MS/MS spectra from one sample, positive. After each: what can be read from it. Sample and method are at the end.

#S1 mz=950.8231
above 60% of base peak	950.822 [C61H108NO6+ precursor]
25-60%	933.798 / 651.537 [C43H71O4+] / 577.522
5-25%	677.554 [C45H73O4+] / 653.554 [C43H73O4+] / 629.553 [C41H73O4+] / 603.537 [C39H71O4+] / 575.507 / 339.284
below 5%	947.786 / 915.783 [C61H103O5+] / 679.563 [C45H75O4+] / 631.569 / 627.538 [C41H71O4+] / 625.522 [C41H69O4+] / 623.504 [C41H67O4+] / 601.521 [C39H69O4+] / 341.285 [C24H37O+] / 321.256 [C24H33+] / 313.270 / 265.253
Which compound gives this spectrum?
Composition C61H108NO6+; not identified further. Class: Glycerolipids. RT = 628 s

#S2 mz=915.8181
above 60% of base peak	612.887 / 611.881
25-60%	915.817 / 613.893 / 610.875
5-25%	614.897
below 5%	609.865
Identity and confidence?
Ion formula probably C57H107N2O6+. Another ion of the same compound would help confirm this. Some main peaks are unassigned, so the spectrum may be mixed. RT = 630 s

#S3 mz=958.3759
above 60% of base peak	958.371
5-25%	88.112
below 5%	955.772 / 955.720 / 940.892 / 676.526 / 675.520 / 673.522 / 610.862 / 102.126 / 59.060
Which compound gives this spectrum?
Small ions: 88.112 C5H14N+, 59.060 C2H7N2+. No formula scored well. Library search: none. RT = 633 s

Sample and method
Species: Mus musculus
Sample: strain: C57BL/6; time: 16 weeks of age; treatment: control diet; material: plasma
Study: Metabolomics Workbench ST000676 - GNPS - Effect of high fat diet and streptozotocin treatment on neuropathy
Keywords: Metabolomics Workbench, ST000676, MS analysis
